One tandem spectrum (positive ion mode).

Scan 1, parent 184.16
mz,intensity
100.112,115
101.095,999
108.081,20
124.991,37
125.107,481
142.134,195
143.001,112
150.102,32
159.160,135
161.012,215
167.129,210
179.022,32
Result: Unknown. Retention time: 2.1 min.

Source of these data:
The study covers: Homo sapiens, Felis catus
Acquired on: qExactive
This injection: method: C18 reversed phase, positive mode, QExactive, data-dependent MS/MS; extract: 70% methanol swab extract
Title: Fermentation Festival Samples GNPS
